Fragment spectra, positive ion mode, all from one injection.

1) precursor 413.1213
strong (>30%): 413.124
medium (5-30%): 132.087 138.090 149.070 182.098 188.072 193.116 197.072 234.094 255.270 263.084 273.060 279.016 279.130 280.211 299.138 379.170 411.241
The ion is C20H22NaO8+. Another ion of the same compound would help confirm this. Some main peaks are unassigned, so the spectrum may be mixed. Elutes at 2.8 min.

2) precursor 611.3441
strong (>30%): 344.177 [C22H22N3O+] 468.247 [C26H34N3O5+] 593.336 [C33H45N4O6+ loss of H2O]
medium (5-30%): 120.071 202.106 205.073 223.130 [C8H19N2O5+] 270.137 [C16H18N2O2+•] 285.155 [C12H21N4O4+] 301.157 329.153 [C23H21O2+] 345.183 356.104 357.099 [C19H17O7+] 419.151 466.230 [C26H32N3O5+] 467.237 611.342 [C33H47N4O7+ (precursor)]
C33H47N4O7+; most likely C33H46N4O7 as [M+H]+. No structure assigned. Class: Tetrapyrroles and derivatives. A better scan would help confirm this. (p = 0.88). Elutes at 2.8 min.
Structure candidates for C33H46N4O7 [M+H]+, most likely first: CCC1C(C=C2NC(Cc3[nH]c(CC4NC(=O)C(C(C)O)=C4C)c(C)c3CCC(=O)O)=C(CCC(=O)O)C2C)NC(=O)C1C: 0.06 | CC=C1C(O)NC(Cc2[nH]c(C=c3[nH]c(=C(O)C4NC(=O)C(C)C4CC)c(C)c3CCC(=O)O)c(CCC(=O)O)c2C)C1C: 0.04 | none of these: 0.90

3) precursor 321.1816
strong (>30%): 83.085 [C6H11+] 108.080 [C7H10N+] 126.092 [C7H12NO+] 136.075 [C8H10NO+] 150.090 [C9H12NO+] 168.102 [C9H14NO2+] 178.086 [C10H12NO2+] 196.098 [C10H14NO3+] 293.188 303.170 [C17H23N2O3+ loss of H2O]
medium (5-30%): 109.083 134.055 137.079 151.092 176.073 233.168 261.163 275.176 [C16H23N2O2+ loss of CH2O2]
C17H25N2O4+; most likely C17H24N2O4 as [M+H]+. No structure assigned. A better scan would help confirm this. (p = 0.89). Elutes at 2.8 min.

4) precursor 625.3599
strong (>30%): 344.175 [C22H22N3O+] 468.248 [C26H34N3O5+] 593.338
medium (5-30%): 210.116 [C14H14N2+•] 211.127 225.144 [C8H21N2O5+] 226.146 [C15H18N2+•] 269.128 [C16H17N2O2+] 284.154 [C22H20+•] 285.167 301.161 343.166 [C19H23N2O4+] 345.177 408.230 [C24H30N3O3+] 469.243 [C25H33N4O5+] 594.335 622.029 625.365 [C34H49N4O7+ (precursor)]
C34H49N4O7+; most likely C34H48N4O7 as [M+H]+. No structure assigned. A better scan would help confirm this. (p = 0.87). Elutes at 2.8 min.

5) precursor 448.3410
strong (>30%): 430.329 [C27H44NO3+ loss of H2O]
medium (5-30%): 128.067 131.060 161.134 179.147 192.051 227.121 255.210 [C19H27+] 257.084 271.206 [C19H27O+] 294.047 355.263 [C24H35O2+ loss of C3H11NO2] 428.321 429.320 431.338 [C27H45NO3+•] 446.346 448.345 [C27H46NO4+ (precursor)]
weak (<5%): 115.072
Tentative composition C27H46NO4+. (p = 0.80). Elutes at 2.9 min.

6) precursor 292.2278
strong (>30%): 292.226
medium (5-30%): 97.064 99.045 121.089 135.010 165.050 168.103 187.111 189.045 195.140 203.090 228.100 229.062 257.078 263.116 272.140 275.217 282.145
Tentative composition C18H30NO2+. Elutes at 2.9 min.

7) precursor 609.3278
strong (>30%): 180.103 303.171 [C17H23N2O3+]
medium (5-30%): 164.069 181.104 304.175 317.153 [C22H21O2+] 319.167 484.245 609.330 [C33H45N4O7+ (precursor)]
weak (<5%): 120.079 124.077 138.092 [C8H12NO+] 607.299
C33H45N4O7+; most likely C33H44N4O7 as [M+H]+. No structure assigned. (p = 0.83). Elutes at 3.0 min.
Structure candidates for C33H44N4O7 [M+H]+, most likely first: CCC1=C(C)C(Cc2[nH]c(Cc3[nH]c(CC4NC(=O)C(C)=C4CCO)c(C)c3CCC(=O)O)c(CCC(=O)O)c2C)NC1=O: 0.30 | CC=C1C(=O)NC(Cc2[nH]c(Cc3[nH]c(=CC4NC(=O)C(C)C4CC)c(=CO)c3CCC(=O)O)c(CCC(=O)O)c2C)C1C: 0.04 | CCC1C(=O)NC(Cc2[nH]c(Cc3[nH]c(C=C4NC(=O)C(C)C4CC)c(C)c3CCC(=O)O)c(CCC(=O)O)c2C)C1=CO: 0.04 | none of these: 0.62

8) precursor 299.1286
strong (>30%): 107.049 [C7H7O+] 133.064 [C9H9O+] 263.108 [C18H15O2+ loss of 2 H2O] 281.120
medium (5-30%): 121.071 145.063 165.039 201.161 205.085 [C12H13O3+ loss of C6H6O] 227.126 245.088 257.243 259.115 267.056 281.095 282.124 [C18H18O3+•] 284.127 299.131
[M+H]+ of C18H18O4; best candidate, uncertain: Enterolactone, O=C1OCC(Cc2cccc(O)c2)C1Cc1cccc(O)c1. Class: Furanoid lignans. (p = 0.58). Elutes at 3.1 min.
Structure candidates for C18H18O4 [M+H]+, most likely first: Enterolactone, O=C1OCC(Cc2cccc(O)c2)C1Cc1cccc(O)c1: 0.58 | 3,4-bis[(4-hydroxyphenyl)methyl]oxolan-2-one, O=C1OCC(Cc2ccc(O)cc2)C1Cc1ccc(O)cc1: 0.04 | none of these: 0.38

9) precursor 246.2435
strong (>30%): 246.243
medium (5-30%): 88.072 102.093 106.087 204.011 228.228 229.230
The ion is C14H32NO2+. A better scan would help confirm this. Elutes at 3.1 min.

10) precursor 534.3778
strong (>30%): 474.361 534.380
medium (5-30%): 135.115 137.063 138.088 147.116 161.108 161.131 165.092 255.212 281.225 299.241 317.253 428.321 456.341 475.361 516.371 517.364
Tentative composition C31H52NO6+. A better scan would help confirm this. Elutes at 3.1 min.

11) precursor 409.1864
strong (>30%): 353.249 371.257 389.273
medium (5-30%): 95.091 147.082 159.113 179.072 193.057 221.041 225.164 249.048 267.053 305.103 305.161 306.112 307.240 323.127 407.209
The ion is C21H29O8+. A better scan would help confirm this. Some main peaks are unassigned, so the spectrum may be mixed. Elutes at 3.2 min.

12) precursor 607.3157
strong (>30%): 301.154 [C17H21N2O3+]
medium (5-30%): 173.118 [C9H17O3+] 199.122 [C13H15N2+] 211.083 [C8H11N4O3+] 213.144 214.149 273.154 [C11H21N4O4+] 302.157 607.309 [C33H43N4O7+ (precursor)]
weak (<5%): 152.059 160.013 183.093 [C12H11N2+] 200.143 259.142 269.131 301.323 536.660 590.423
Tentative composition C33H43N4O7+. A better scan would help confirm this. (p = 0.72). Elutes at 3.2 min.

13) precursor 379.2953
strong (>30%): 361.287 [C22H37N2O2+ loss of H2O] 379.298 [C22H39N2O3+ (precursor)]
medium (5-30%): 93.066 [C2H9N2O2+] 110.108 119.081 [C4H11N2O2+] 123.120 128.065 273.198 290.215 331.178 344.262 345.258 350.192 355.216 359.286 361.028 361.238 362.297
Tentative composition C22H39N2O3+. (p = 0.52). Elutes at 3.2 min.

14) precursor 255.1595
strong (>30%): 195.139 [C12H19O2+ loss of C2H4O2]
medium (5-30%): 94.082 107.082 125.094 153.977 173.981 175.077 175.149 [C13H19+ loss of CH4O4] 179.142 [C12H19O+ loss of C2H4O3] 191.066 191.143 [C13H19O+ loss of CH2O2 + H2O] 196.104 196.141 196.997 231.798 236.991 237.148 [C14H21O3+ loss of H2O] 242.110
Tentative composition C14H23O4+. (p = 0.64). Elutes at 3.4 min.

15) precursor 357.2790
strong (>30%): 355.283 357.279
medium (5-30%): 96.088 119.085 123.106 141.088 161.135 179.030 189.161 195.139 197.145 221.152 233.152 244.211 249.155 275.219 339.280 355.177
Tentative composition C24H37O2+. Some main peaks are unassigned, so the spectrum may be mixed. Elutes at 3.6 min.

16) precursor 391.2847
strong (>30%): 327.270 [C23H35O+ loss of CH2O2 + H2O] 355.266 373.274 [C24H37O3+ loss of H2O]
medium (5-30%): 79.054 [C6H7+] 107.085 [C8H11+] 121.101 [C9H13+] 133.100 [C10H13+] 145.103 161.134 211.154 215.180 [C16H23+] 233.192 309.258 [C23H33+ loss of CH6O4] 328.271 329.273 337.255 [C24H33O+ loss of 3 H2O] 356.270 374.279
C24H39O4+; most likely C24H38O4 as [M+H]+. No structure assigned. Class: Steroids and steroid derivatives. (p = 0.76). Elutes at 3.6 min.
Structure candidates for C24H38O4 [M+H]+, most likely first: 3alpha,12beta-Dihydroxy-5beta-chol-9(11)-en-24-oic Acid, CC(CCC(=O)O)C1CCC2C3CCC4CC(O)CCC4(C)C3=CC(O)C12C: 0.30 | 7beta-Hydroxy-12-oxo-5beta-cholan-24-oic Acid, CC(CCC(=O)O)C1CCC2C3C(O)CC4CCCCC4(C)C3CC(=O)C12C: 0.08 | 3a,7k-chenodeoxy-cholic-acid, CC(CCC(=O)O)C1CCC2C3C(=O)CC4CC(O)CCC4(C)C3CCC12C: 0.05 | CC(CC(O)C(=O)O)C1CCC2C3CCC4CCCCC4(C)C3CC(=O)C12C: 0.04 | none of these: 0.53

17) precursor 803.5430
strong (>30%): 413.268
medium (5-30%): 196.050 [C11H9NaO2+•] 241.035 [C10H9O7+] 290.171 328.381 330.199 356.150 391.300 [C28H39O+] 411.179 414.263 [C22H38O7+•] 441.253 443.292 463.186 500.294 527.616 582.711 743.010 747.081
Tentative composition C48H76NaO8+. Class: Steroids and steroid derivatives. (p = 0.79). Elutes at 3.7 min.

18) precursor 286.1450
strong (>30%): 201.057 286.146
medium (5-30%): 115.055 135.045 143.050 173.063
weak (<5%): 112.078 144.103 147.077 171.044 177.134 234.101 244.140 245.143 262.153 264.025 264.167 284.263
The ion is C17H20NO3+. Elutes at 3.8 min.

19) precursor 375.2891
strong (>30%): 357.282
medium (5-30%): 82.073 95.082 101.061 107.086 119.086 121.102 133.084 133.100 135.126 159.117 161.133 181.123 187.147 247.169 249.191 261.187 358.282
The ion is C24H39O3+. A better scan would help confirm this. Elutes at 3.8 min.

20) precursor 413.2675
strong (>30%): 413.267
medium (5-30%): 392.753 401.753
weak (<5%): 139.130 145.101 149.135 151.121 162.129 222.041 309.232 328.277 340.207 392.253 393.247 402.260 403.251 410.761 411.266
Tentative composition C24H38NaO4+. A better scan would help confirm this. Elutes at 3.9 min.

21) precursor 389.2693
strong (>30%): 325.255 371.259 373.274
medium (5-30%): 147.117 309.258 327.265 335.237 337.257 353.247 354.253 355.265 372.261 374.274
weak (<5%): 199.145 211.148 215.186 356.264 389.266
The ion is C24H37O4+. Elutes at 3.9 min.

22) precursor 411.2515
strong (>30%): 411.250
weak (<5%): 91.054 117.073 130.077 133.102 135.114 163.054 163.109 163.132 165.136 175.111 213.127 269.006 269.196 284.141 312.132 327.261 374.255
Tentative composition C24H36NaO4+. A better scan would help confirm this. Elutes at 3.9 min.

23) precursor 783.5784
strong (>30%): 337.253 [C24H33O+] 355.266 357.278 [C24H37O2+] 373.275 [C24H37O3+]
medium (5-30%): 145.100 [C11H13+] 147.117 [C11H15+] 159.117 [C12H15+] 161.132 [C12H17+] 213.161 221.157 227.181 247.166 261.181 339.271 356.264 358.283 374.277 375.286
Tentative composition C48H79O8+. A better scan would help confirm this. (p = 0.73). Elutes at 4.2 min.
Structure candidates for C48H78O8 [M+H]+, most likely first: CC(CCC(=O)O)C1CCC2C3C(O)CC4CC(OC(=O)CCC(C)C5CCC6C7C(O)CC8CC(O)CCC8(C)C7CC(O)C56C)CCC4(C)C3CCC12C: 0.21 | CC(CCC(=O)OC1CCC2(C)C(C1)CC(O)C1C2CC(O)C2(C)C(C(C)CCC(=O)O)CCC12)C1CCC2C3CCC4CC(O)CCC4(C)C3CC(O)C12C: 0.06 | CC(CCC(=O)OC1CCC2(C)C(C1)CC(O)C1C2CC(O)C2(C)C(C(C)CCC(=O)O)CCC12)C1CCC2C3C(O)CC4CC(O)CCC4(C)C3CCC12C: 0.06 | none of these: 0.67

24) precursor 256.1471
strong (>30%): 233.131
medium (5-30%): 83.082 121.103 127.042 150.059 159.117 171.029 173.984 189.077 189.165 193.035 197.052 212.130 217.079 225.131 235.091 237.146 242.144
No formula scored well. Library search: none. Elutes at 4.2 min.

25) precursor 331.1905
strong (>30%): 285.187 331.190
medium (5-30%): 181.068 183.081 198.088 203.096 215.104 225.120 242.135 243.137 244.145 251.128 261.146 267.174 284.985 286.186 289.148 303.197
C20H27O4+; most likely C20H26O4 as [M+H]+. No structure assigned. Elutes at 4.3 min.
